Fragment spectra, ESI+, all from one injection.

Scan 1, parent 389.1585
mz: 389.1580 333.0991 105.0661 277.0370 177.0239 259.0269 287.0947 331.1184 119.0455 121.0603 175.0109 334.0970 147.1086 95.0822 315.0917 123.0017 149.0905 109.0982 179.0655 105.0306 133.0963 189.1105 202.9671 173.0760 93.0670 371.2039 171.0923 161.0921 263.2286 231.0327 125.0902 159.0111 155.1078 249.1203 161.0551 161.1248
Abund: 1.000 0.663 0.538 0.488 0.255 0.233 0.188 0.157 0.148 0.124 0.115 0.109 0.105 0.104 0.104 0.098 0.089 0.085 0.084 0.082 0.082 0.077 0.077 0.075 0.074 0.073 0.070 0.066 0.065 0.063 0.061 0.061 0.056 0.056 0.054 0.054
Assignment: Neutral losses: C4H8 to 333.0991. By mass alone: 149.0905 C5H13N2O3+. Formula: undetermined. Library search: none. Retention time: 5.8 min.

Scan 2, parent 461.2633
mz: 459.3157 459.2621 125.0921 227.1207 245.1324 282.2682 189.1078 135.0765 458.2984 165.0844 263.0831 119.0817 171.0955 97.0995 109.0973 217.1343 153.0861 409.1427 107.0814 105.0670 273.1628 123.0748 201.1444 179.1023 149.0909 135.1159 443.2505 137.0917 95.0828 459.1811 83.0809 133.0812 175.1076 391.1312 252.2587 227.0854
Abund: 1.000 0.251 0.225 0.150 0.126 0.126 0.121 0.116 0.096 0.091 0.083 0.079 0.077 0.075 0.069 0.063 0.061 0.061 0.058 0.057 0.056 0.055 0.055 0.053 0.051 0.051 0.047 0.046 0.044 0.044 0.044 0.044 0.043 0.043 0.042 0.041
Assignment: Composition C23H38N2NaO6+; not identified further. This scan alone may not settle the call. Much of the strong signal is not assigned to this ion. Retention time: 5.8 min.

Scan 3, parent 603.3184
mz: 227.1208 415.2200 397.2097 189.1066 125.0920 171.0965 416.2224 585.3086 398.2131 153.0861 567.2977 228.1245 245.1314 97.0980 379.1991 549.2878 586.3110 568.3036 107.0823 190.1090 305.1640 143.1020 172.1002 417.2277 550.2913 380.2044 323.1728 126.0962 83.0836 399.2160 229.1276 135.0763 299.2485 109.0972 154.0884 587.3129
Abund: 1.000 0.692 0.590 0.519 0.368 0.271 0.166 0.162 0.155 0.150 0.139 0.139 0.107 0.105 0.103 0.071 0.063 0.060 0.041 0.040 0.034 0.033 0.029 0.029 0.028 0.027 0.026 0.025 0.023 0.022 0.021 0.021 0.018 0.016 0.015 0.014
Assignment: Neutral losses: H2O to 585.3086, 2 H2O to 567.2977. Formula: undetermined. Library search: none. Retention time: 5.8 min.

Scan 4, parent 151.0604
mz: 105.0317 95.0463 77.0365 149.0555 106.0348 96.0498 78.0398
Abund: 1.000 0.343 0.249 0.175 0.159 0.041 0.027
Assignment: C6H7N4O+; most likely C6H6N4O as [M+H]+. No structure assigned. This scan alone may not settle the call. Retention time: 6.0 min.

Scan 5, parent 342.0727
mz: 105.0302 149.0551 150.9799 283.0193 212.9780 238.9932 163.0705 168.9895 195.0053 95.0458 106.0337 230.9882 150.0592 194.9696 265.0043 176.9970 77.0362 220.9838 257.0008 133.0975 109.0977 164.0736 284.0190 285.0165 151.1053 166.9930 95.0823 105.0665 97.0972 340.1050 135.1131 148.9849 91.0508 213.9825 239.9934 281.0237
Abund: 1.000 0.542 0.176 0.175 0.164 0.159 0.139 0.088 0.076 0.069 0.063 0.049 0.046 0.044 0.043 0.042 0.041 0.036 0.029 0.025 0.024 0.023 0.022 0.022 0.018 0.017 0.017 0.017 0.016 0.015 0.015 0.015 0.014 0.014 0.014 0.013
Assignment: Formula: undetermined. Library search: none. Retention time: 6.0 min.

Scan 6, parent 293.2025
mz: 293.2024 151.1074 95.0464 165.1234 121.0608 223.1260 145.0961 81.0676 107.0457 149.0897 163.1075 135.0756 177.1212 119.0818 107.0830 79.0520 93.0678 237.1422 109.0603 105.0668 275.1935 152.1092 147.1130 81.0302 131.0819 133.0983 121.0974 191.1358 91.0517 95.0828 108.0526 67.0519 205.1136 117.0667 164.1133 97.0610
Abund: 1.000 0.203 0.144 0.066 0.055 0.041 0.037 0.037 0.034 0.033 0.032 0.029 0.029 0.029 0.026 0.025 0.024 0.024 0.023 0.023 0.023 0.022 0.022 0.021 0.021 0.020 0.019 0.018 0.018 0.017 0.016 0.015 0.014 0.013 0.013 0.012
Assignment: Neutral losses: H2O to 275.1935, C4H8 to 237.1422. By mass alone: 145.0961 C6H13N2O2+. Formula: undetermined. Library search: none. Retention time: 6.2 min.

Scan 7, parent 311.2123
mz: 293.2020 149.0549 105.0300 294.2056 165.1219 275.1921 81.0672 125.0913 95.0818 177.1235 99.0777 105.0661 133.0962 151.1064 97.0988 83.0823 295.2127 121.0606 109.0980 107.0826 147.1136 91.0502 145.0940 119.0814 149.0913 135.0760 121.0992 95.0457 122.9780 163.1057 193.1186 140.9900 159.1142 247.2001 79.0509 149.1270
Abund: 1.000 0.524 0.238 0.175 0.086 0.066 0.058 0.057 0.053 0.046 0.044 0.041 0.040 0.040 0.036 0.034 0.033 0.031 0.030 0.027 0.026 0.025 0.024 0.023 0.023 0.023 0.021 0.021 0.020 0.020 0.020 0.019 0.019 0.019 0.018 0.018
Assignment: Neutral losses: H2O to 293.2020. By mass alone: 165.1219 C6H17N2O3+. Formula: undetermined. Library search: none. Retention time: 6.3 min.

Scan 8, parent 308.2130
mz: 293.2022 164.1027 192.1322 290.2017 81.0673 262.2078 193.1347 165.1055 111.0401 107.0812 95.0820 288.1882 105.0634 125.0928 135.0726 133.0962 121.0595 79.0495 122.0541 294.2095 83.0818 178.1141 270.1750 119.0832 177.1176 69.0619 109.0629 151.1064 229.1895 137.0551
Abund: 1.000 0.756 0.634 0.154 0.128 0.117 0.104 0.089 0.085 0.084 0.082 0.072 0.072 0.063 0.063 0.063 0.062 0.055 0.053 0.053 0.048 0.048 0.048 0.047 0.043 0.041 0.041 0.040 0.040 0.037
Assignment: Neutral losses: H2O to 290.2017, CH2O2 to 262.2078. Formula: undetermined. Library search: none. Retention time: 6.3 min.

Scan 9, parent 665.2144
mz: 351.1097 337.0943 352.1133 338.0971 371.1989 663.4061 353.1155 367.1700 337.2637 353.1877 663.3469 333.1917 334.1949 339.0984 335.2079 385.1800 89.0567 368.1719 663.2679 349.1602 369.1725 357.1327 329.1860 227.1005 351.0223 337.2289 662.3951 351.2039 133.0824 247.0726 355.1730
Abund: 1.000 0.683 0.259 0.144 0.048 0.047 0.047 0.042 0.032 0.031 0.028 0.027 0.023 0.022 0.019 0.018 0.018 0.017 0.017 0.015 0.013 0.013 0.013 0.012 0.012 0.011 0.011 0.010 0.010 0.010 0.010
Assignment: Candidate ion formulas, none certain: C25H37N4O17+ (90% of fragment height). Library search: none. Retention time: 6.4 min.

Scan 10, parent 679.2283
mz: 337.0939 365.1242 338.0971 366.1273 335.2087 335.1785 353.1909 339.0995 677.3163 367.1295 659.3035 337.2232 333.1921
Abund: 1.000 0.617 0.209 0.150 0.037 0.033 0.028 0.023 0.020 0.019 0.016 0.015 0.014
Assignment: Candidate ion formulas, none certain: C32H39O16+ (93% of fragment height). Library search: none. Retention time: 6.6 min.

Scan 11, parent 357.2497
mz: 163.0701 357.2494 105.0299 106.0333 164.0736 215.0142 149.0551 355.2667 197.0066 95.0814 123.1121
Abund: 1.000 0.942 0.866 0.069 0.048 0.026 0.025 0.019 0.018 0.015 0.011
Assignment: Candidate ion formulas, none certain: C17H33N4O4+ (65% of fragment height). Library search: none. Retention time: 6.6 min.

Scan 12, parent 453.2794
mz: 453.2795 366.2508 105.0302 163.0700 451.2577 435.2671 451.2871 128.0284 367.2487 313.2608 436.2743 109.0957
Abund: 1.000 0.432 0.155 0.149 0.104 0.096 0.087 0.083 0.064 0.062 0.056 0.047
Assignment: Neutral losses: H2O to 435.2671. Candidate ion formulas, none certain: C27H37N2O4+ (78% of fragment height). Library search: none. Retention time: 6.6 min.

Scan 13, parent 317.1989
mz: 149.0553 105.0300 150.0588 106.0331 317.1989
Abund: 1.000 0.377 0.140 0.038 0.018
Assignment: Tentative composition C16H29O6+. Possibly formed in the source. Much of the strong signal is not assigned to this ion. Retention time: 6.7 min.

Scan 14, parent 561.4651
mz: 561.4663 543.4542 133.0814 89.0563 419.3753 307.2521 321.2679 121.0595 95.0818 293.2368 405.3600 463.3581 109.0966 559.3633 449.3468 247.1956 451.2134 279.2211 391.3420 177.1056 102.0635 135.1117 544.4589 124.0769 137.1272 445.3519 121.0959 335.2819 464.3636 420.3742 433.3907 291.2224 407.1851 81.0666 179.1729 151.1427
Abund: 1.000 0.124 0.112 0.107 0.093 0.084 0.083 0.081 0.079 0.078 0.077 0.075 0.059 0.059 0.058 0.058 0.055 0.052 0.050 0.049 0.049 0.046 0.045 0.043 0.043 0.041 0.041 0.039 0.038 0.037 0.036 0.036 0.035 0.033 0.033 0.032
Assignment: Neutral losses: H2O to 543.4542. By mass alone: 135.1117 C5H15N2O2+, 121.0959 C4H13N2O2+. Formula: undetermined. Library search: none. Retention time: 6.9 min.

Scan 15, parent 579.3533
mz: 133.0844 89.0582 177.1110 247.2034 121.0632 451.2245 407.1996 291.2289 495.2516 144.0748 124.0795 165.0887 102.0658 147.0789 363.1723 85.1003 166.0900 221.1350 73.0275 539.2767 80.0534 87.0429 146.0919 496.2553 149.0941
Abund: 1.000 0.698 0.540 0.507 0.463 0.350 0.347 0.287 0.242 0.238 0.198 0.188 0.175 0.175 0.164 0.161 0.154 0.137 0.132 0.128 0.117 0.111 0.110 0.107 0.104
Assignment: By mass alone: 89.0582 C4H9O2+, 87.0429 C4H7O2+, 85.1003 C6H13+, 73.0275 C3H5O2+. Formula: undetermined. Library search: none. Retention time: 6.9 min.

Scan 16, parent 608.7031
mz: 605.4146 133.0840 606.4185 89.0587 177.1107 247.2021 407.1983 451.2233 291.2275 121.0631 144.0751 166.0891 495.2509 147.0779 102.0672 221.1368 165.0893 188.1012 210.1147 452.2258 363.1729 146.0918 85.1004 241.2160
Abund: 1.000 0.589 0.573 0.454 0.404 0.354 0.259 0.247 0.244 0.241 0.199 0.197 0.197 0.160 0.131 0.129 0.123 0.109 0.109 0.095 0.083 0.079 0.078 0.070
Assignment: By mass alone: 144.0751 C5H10N3O2+, 89.0587 C4H9O2+, 85.1004 C6H13+. Formula: undetermined. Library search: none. Retention time: 6.9 min.

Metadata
Species: Homo sapiens
Instrument: maXis
Preparation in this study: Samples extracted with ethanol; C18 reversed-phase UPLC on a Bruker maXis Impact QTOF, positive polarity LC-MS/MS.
Material: feces
Clinical group: healthy late preterm infant
Method: C18 RP-UPLC maXis Impact positive mode
